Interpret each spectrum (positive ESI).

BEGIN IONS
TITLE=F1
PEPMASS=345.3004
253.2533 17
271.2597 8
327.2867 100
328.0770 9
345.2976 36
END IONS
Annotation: Ion formula probably C20H41O4+. This scan alone may not settle the call. Elutes at 3.1 min.

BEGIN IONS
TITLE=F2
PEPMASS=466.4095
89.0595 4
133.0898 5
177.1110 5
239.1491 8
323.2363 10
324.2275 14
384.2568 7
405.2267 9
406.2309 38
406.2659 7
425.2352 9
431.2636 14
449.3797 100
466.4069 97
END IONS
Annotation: The ion is C25H56NO6+. This scan alone may not settle the call. Elutes at 3.2 min.

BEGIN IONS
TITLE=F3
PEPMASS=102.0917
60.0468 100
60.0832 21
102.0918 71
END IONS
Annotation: Ion formula probably C5H12NO+. Elutes at 3.2 min.

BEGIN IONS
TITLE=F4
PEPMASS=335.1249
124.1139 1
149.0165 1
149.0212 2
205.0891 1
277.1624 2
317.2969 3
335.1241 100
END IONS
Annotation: The ion is C19H20NaO4+. This ion alone may not settle the call. Elutes at 3.2 min.

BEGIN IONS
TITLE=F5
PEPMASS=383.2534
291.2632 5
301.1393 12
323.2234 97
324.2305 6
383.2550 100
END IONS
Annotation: Ion formula probably C20H40KO4+. This ion alone may not settle the call. Elutes at 3.2 min.

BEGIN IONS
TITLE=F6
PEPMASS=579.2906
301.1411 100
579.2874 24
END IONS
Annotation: Ion formula probably C32H44NaO8+. Elutes at 3.2 min.
Fragment ions: 579.2874 = C32H44NaO8+ (precursor); 301.1411 = C16H22NaO4+

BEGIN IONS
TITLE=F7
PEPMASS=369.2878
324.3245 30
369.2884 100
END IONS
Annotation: Ion formula probably C20H43NaO2P+. This ion alone may not settle the call. Elutes at 3.2 min.

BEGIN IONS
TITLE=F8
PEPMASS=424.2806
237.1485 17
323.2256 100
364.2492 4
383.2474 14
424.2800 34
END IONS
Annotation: Formula candidates: C27H38NO3+ (68% of fragment height). Elutes at 3.3 min.

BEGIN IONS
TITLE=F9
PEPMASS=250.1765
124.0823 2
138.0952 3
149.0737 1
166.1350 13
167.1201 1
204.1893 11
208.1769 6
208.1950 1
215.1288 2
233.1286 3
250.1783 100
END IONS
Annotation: The ion is C13H25NNaO2+. This ion alone may not settle the call. Elutes at 3.3 min.

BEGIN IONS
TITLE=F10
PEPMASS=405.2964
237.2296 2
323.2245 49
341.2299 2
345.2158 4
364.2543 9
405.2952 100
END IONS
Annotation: Ion formula probably C23H42NaO4+. This ion alone may not settle the call. Elutes at 3.3 min.

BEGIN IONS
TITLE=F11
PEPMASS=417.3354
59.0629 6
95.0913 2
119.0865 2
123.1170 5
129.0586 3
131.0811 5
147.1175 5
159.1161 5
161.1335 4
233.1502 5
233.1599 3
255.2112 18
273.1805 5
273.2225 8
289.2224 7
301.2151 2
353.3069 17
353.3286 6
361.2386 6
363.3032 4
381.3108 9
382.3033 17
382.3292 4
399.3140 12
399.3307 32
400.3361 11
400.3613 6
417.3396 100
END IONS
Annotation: Neutral losses: 3 H2O to 363.3032. Low-mass fragments fit 159.1161 C12H15+, 147.1175 C11H15+, 131.0811 C5H11N2O2+, 123.1170 C9H15+. Elutes at 3.3 min.

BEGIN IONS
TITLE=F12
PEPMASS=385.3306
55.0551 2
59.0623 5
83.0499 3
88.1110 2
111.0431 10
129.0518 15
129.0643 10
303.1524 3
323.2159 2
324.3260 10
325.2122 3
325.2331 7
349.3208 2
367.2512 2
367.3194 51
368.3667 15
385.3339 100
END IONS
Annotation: Neutral losses: H2O to 367.3194. Formula candidates: C23H45O4+ (28% of fragment height). The first would be C23H44O4 as [M+H]+. If C23H45O4+: assigned ions: 367.3194 C23H43O3+, 111.0431 C6H7O2+, 83.0499 C5H7O+, 55.0551 C4H7+. Elutes at 3.3 min.

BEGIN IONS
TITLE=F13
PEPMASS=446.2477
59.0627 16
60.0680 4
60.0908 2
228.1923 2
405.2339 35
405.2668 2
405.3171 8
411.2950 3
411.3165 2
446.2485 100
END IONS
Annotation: Ion formula probably C24H41KNO2S+. This ion alone may not settle the call. Elutes at 3.3 min.

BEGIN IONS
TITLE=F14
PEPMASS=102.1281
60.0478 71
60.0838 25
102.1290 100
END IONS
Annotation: Ion formula probably C6H16N+. Elutes at 3.4 min.

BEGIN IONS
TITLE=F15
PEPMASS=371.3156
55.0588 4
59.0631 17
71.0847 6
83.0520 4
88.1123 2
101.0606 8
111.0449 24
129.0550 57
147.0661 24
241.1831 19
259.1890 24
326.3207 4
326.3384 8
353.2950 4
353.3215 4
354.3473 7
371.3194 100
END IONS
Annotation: Low-mass fragments fit 129.0550 C6H9O3+, 111.0449 C6H7O2+, 101.0606 C5H9O2+, 71.0847 C5H11+. Elutes at 3.4 min.

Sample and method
Organism or sample type: Homo sapiens
Genotype: empty vector
Method: positive mode QTOF
Dose: 200 uM
Medium: delipidated serum DMEM
Strain: HuH-7_Lok
Time: 24 hours
Treatment: BSA-oleic acid
Material: cells
Study: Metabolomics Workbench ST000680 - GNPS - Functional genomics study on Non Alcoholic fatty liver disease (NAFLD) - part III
